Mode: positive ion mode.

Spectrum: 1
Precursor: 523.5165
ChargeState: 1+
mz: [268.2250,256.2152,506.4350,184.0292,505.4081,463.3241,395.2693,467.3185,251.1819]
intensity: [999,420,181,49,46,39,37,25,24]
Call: Composition C33H67N2O2+; not identified further. A better scan would help confirm this. tR 23.6 min.

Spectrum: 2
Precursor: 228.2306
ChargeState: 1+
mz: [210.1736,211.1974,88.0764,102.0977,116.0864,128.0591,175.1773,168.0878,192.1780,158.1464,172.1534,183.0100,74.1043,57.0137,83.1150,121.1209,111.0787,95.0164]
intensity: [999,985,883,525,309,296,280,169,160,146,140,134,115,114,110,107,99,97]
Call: Ion formula probably C14H30NO+. Much of the strong signal is not assigned to this ion. tR 23.7 min.

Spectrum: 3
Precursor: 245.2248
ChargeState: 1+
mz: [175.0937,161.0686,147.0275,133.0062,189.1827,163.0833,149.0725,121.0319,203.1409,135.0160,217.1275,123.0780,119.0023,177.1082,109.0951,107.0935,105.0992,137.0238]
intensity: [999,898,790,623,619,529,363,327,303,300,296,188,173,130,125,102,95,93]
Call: Composition C18H29+; not identified further. A better scan would help confirm this. Much of the strong signal is not assigned to this ion. tR 23.7 min.

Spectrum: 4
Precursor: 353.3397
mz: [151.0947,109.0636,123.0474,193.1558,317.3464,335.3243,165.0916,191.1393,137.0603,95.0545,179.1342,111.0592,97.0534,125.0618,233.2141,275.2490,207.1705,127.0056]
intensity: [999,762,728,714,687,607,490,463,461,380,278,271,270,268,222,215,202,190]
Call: Composition C23H45O2+; not identified further. A better scan would help confirm this. Much of the strong signal is not assigned to this ion. tR 23.7 min.

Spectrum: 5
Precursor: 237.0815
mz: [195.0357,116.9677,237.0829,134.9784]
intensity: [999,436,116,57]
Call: Reads as calcium adduct ion (CaC8H21O3S+). Estimated probability 0.93. tR 23.7 min.

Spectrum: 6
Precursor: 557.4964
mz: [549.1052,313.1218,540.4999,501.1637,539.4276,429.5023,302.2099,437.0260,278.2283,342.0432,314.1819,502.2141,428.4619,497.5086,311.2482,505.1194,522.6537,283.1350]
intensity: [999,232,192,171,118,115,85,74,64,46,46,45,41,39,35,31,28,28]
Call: Ion formula probably C34H66N2NaO2+. Another ion of the same compound would help confirm this. Much of the strong signal is not assigned to this ion. tR 23.8 min.

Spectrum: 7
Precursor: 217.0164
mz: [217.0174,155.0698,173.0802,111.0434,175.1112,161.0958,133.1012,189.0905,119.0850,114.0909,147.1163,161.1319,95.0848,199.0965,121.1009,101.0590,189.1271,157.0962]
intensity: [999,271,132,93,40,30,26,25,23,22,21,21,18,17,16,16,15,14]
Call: No annotation. tR 23.8 min.

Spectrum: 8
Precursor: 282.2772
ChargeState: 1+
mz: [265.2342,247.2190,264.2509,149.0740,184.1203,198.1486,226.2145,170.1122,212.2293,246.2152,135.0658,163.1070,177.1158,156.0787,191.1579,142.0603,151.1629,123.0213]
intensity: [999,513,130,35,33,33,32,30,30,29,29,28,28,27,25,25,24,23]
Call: Ion formula probably C18H36NO+. Much of the strong signal is not assigned to this ion. tR 23.8 min.

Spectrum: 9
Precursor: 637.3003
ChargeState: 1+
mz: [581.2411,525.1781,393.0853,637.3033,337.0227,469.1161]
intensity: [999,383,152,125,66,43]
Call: Losses from the precursor: C4H8 to 581.2411. Candidate ion formulas, none certain: C27H50NaO15+ 0.74. Top candidate: [M+Na]+ of C27H50O15. If C27H50NaO15+: fragments: 581.2411 C23H42NaO15+, 525.1781 C19H34NaO15+, 469.1161 C15H26NaO15+, 393.0853 C11H21O15+, 337.0227 C7H13O15+. tR 23.9 min.

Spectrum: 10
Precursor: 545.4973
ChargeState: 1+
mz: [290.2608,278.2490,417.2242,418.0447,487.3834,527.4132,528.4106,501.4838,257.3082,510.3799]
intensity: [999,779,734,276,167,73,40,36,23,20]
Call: Ion formula probably C33H66N2NaO2+. Another ion of the same compound would help confirm this. tR 23.9 min.

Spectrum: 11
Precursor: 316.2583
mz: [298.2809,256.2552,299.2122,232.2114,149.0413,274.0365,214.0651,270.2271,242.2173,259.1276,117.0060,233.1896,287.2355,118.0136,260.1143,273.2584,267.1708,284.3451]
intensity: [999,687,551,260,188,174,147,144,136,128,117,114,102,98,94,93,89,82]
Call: Ion formula probably C19H35NNaO+. Another ion of the same compound would help confirm this. tR 24.0 min.

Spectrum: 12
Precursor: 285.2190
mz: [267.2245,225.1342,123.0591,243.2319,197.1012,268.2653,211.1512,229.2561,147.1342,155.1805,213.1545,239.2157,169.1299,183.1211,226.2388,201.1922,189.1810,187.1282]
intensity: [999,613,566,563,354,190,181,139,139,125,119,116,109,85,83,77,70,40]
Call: Ion formula probably C20H29O+. A better scan would help confirm this. Much of the strong signal is not assigned to this ion. tR 24.1 min.

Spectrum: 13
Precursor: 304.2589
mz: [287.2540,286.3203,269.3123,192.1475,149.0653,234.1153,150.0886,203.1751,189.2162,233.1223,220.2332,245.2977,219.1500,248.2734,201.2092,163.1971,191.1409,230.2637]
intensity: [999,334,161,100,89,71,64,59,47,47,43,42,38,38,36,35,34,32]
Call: Composition C18H35NNaO+; not identified further. Another ion of the same compound would help confirm this. Much of the strong signal is not assigned to this ion. tR 24.2 min.

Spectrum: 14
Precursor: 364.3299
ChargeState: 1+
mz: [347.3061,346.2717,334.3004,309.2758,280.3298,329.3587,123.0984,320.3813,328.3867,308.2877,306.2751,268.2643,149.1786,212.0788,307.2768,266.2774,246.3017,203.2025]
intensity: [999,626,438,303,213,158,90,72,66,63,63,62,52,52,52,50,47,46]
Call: Ion formula probably C22H42N3O+. tR 24.3 min.

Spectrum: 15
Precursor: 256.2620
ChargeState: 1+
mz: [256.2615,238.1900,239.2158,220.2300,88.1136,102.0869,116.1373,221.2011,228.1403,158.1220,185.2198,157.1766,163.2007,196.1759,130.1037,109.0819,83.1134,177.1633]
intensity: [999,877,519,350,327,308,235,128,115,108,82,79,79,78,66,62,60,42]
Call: Ion formula probably C16H34NO+. A better scan would help confirm this. Much of the strong signal is not assigned to this ion. tR 24.3 min.

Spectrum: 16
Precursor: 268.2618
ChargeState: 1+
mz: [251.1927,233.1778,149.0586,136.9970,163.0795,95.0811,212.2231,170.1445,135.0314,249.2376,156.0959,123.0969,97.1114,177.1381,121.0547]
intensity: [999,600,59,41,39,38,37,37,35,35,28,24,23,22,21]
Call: Composition C17H34NO+; not identified further. A better scan would help confirm this. Much of the strong signal is not assigned to this ion. tR 24.3 min.

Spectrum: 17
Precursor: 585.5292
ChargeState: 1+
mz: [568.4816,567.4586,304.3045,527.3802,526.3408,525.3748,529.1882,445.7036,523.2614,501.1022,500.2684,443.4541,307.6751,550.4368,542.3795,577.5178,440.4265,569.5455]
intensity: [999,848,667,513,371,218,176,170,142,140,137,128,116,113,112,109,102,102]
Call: Composition C36H70N2NaO2+; not identified further. Another ion of the same compound would help confirm this. Much of the strong signal is not assigned to this ion. tR 24.4 min.

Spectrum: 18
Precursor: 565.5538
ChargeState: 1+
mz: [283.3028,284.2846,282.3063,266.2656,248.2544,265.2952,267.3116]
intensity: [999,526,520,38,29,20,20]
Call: Ion formula probably C36H71N2O2+. What was isolated is the M+2 isotope of that ion. tR 24.5 min.

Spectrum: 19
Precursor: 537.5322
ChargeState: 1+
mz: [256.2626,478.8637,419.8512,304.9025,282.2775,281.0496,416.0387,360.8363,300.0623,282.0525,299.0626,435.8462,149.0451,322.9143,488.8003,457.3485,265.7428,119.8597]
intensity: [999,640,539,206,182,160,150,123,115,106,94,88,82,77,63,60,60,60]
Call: Likely siloxane background ion. A better scan would help confirm this. Estimated probability 0.93. tR 24.5 min.

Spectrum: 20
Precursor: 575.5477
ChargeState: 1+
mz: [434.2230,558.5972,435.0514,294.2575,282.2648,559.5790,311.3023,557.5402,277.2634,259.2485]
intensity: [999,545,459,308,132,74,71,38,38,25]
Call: Ion formula probably C37H71N2O2+. A better scan would help confirm this. Much of the strong signal is not assigned to this ion. tR 24.6 min.

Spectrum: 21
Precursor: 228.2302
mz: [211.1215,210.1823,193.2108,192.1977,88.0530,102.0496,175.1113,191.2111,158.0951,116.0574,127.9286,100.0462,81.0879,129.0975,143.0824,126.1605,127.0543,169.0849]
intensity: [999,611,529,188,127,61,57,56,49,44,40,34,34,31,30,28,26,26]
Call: Ion formula probably C14H30NO+. A better scan would help confirm this. Much of the strong signal is not assigned to this ion. tR 24.8 min.

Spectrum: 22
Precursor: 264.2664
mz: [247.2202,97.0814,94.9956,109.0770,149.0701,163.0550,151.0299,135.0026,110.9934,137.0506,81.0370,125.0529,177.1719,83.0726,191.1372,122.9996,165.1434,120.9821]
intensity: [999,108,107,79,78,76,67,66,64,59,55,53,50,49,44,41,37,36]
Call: Ion formula probably C18H34N+. A better scan would help confirm this. Much of the strong signal is not assigned to this ion. tR 24.8 min.

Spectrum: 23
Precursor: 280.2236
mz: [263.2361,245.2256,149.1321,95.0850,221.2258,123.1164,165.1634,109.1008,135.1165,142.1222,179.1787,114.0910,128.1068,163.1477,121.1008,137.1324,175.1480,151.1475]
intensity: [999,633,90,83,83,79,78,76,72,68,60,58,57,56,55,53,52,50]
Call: Low-mass fragments fit 142.1222 C8H16NO+, 128.1068 C7H14NO+, 114.0910 C6H12NO+. tR 24.8 min.

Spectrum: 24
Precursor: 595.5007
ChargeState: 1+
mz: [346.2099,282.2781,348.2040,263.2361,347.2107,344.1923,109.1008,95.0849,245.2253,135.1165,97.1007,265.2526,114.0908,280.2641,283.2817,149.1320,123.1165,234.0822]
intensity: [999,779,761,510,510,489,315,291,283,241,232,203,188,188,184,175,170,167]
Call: Low-mass fragments fit 149.1320 C11H17+, 135.1165 C10H15+, 123.1165 C9H15+, 114.0908 C6H12NO+, 109.1008 C8H13+, 97.1007 C7H13+, 95.0849 C7H11+. tR 24.8 min.

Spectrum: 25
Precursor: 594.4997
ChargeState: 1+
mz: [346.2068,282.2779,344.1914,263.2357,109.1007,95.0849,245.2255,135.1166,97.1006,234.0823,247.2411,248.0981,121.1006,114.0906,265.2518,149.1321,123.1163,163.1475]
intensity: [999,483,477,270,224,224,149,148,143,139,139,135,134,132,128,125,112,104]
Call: Low-mass fragments fit 163.1475 C12H19+, 149.1321 C11H17+, 135.1166 C10H15+, 123.1163 C9H15+, 121.1006 C9H13+, 109.1007 C8H13+, 97.1006 C7H13+, 95.0849 C7H11+. tR 25.1 min.

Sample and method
Species: Homo sapiens
Mass spectrometer: LTQ Orbitrap Velos
This injection: material: Calu-3 2B4 cells; treatment: MERS-CoV delta16 mutant infection; method: lipidomics, positive mode; time: 24 hours
Study: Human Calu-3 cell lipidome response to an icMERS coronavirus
